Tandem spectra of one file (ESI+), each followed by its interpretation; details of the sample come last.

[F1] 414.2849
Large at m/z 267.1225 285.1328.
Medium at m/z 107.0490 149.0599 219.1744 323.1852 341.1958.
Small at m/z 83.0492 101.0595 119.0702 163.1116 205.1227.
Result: Ion formula C22H40NO6+; adduct and structure open. Some main peaks are unassigned, so the spectrum may be mixed. Retention time: 4.3 min.

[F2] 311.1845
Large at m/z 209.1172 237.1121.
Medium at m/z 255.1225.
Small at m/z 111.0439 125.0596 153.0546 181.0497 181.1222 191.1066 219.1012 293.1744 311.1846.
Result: Ion C17H27O5+, likely [M+H]+ of C17H26O5; structure open. Retention time: 4.2 min.
Peaks:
- 311.1846: C17H27O5+ (precursor)
- 293.1744: C17H25O4+ (H2O lost)
- 255.1225: C13H19O5+ (C4H8 lost)
- 237.1121: C13H17O4+ (C4H10O lost)
- 209.1172: C12H17O3+
- 191.1066: C12H15O2+
- 181.0497: C9H9O4+
- 153.0546: C8H9O3+

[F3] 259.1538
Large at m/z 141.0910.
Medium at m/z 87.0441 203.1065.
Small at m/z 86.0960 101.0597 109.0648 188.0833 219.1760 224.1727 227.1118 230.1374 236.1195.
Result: Best ion formula, uncertain: C13H23O5+. This ion alone may not settle the call. Retention time: 4.3 min.
Peaks:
- 141.0910: C8H13O2+
- 87.0441: C4H7O2+

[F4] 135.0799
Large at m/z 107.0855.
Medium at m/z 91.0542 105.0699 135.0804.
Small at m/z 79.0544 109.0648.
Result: Ion C9H11O+, likely [M+H]+ of C9H10O; structure open. Class: Benzene and substituted derivatives. Retention time: 4.4 min.
Peaks:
- 135.0804: C9H11O+ (precursor)
- 109.0648: C7H9O+ (C2H2 lost)
- 107.0855: C8H11+ (CO lost)
- 105.0699: C8H9+ (CH2O lost)
- 91.0542: C7H7+ (C2H4O lost)
Chance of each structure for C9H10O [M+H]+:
- 3,4-Dimethylbenzaldehyde, Cc1ccc(C=O)cc1C 15%
- 2,4-Dimethylbenzaldehyde, Cc1ccc(C=O)c(C)c1 7%
- 3,5-Dimethylbenzaldehyde, Cc1cc(C)cc(C=O)c1 4%
- none of these 74%

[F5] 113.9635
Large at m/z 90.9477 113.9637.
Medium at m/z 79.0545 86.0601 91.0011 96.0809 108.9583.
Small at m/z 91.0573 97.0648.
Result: No annotation. Retention time: 4.2 min.

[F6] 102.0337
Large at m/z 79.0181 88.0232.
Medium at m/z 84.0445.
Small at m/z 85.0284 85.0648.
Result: Not annotated. Retention time: 4.3 min.

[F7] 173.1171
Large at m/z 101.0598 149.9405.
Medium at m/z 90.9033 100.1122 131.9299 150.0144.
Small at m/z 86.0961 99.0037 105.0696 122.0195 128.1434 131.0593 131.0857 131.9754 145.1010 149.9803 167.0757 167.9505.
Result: Ion formula C9H17O3+; adduct and structure open. This scan alone may not settle the call. Some main peaks are unassigned, so the spectrum may be mixed. Retention time: 4.3 min.

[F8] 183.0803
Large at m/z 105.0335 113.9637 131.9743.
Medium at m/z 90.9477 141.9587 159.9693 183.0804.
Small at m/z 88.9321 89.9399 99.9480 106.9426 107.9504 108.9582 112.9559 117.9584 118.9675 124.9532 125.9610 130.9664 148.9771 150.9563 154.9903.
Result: Best ion formula, uncertain: C13H11O+. Some main peaks are unassigned, so the spectrum may be mixed. Retention time: 4.4 min.

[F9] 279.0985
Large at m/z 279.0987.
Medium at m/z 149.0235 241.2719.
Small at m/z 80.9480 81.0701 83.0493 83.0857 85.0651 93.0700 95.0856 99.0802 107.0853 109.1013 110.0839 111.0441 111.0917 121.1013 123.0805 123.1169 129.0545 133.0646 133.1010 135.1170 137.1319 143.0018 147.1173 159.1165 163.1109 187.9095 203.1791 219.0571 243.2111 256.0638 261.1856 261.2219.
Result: Small ions: 137.1319 C10H17+, 135.1170 C10H15+, 133.1010 C10H13+, 129.0545 C6H9O3+, 123.0805 C8H11O+, 121.1013 C9H13+, 111.0917 C6H11N2+, 109.1013 C8H13+, 107.0853 C8H11+, 95.0856 C7H11+, 83.0493 C5H7O+, 81.0701 C6H9+. Retention time: 4.6 min.

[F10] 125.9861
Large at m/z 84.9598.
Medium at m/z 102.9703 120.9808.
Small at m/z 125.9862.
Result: Reads as calcium adduct ion (CaC3H4NO2+). Retention time: 4.3 min.

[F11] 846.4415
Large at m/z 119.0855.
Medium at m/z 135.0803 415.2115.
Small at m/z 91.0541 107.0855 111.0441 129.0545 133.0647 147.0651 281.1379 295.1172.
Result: [2M+NH4]+ of C24H30O6; a weak lead is Dimethyldibenzylidene sorbitol, Cc1ccc(C2OC3COC(c4ccc(C)c(C)c4)OC3C(C(O)CO)O2)cc1C or something close to it. This ion alone may not settle the call. Retention time: 4.5 min.
Peaks:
- 415.2115: C24H31O6+
- 281.1379: C15H21O5+
- 135.0803: C9H11O+
- 119.0855: C9H11+
- 107.0855: C8H11+

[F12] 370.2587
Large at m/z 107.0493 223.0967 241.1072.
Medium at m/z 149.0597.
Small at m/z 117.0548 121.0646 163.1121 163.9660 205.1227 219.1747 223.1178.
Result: Ion formula C20H36NO5+; adduct and structure open. Retention time: 4.4 min.
Peaks:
- 241.1072: C12H17O5+
- 219.1747: C15H23O+
- 149.0597: C9H9O2+
- 117.0548: C5H9O3+
- 107.0493: C7H7O+

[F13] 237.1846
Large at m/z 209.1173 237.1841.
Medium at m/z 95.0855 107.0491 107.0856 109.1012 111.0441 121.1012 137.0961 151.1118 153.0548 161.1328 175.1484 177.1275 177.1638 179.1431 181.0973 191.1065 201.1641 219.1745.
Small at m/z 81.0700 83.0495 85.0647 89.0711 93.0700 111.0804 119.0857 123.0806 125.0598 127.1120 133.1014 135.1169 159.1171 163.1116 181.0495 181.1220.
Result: Ion C15H25O2+, likely [M+H]+ of C15H24O2; structure open. Retention time: 4.2 min.
Peaks:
- 237.1841: C15H25O2+ (precursor)
- 219.1745: C15H23O+ (H2O lost)
- 201.1641: C15H21+ (2 H2O lost)
- 181.1220: C11H17O2+ (C4H8 lost)
- 179.1431: C12H19O+ (C3H6O lost)
- 177.1638: C13H21+ (C2H4O2 lost)
- 177.1275: C12H17O+ (C3H8O lost)
- 175.1484: C13H19+ (C2H6O2 lost)
- 163.1116: C11H15O+ (C4H10O lost)
- 161.1328: C12H17+ (C3H8O2 lost)
- 159.1171: C12H15+ (C3H10O2 lost)
- 151.1118: C10H15O+ (C5H10O lost)
- 137.0961: C9H13O+
- 135.1169: C10H15+
- 133.1014: C10H13+
- 127.1120: C8H15O+
- 125.0598: C7H9O2+
- 123.0806: C8H11O+
- 121.1012: C9H13+
- 119.0857: C9H11+
- 111.0804: C7H11O+
- 111.0441: C6H7O2+
- 109.1012: C8H13+
- 107.0856: C8H11+
- 107.0491: C7H7O+
- 95.0855: C7H11+
- 93.0700: C7H9+
- 85.0647: C5H9O+
- 83.0495: C5H7O+
- 81.0700: C6H9+
Chance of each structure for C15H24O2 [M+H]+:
- Isoacoron, CC1CCC2(CC1=O)C(C)CC(=O)C2C(C)C 14%
- none of these 86%

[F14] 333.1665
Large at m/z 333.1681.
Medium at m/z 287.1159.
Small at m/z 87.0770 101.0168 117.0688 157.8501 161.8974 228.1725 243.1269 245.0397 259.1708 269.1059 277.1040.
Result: Best ion formula, uncertain: C17H26NaO5+. This scan alone may not settle the call. Retention time: 4.2 min.

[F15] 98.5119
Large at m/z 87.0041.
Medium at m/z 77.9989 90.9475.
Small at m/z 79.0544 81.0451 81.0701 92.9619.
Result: No confident match or formula. Retention time: 4.4 min.

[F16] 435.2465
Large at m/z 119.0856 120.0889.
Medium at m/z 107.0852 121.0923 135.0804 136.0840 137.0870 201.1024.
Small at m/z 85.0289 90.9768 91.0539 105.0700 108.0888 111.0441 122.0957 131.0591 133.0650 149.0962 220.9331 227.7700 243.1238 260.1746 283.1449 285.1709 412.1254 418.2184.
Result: Small ions: 135.0804 C9H11O+, 119.0856 C9H11+, 107.0852 C8H11+. Retention time: 4.5 min.

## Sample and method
Source: Homo sapiens
Instrument: Q Exactive
Method: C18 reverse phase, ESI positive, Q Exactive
Material: tooth powder
Clinical group: no disease reported
Extract: methanol-water (1:1)
Study: phase2 1000 teeth
Repository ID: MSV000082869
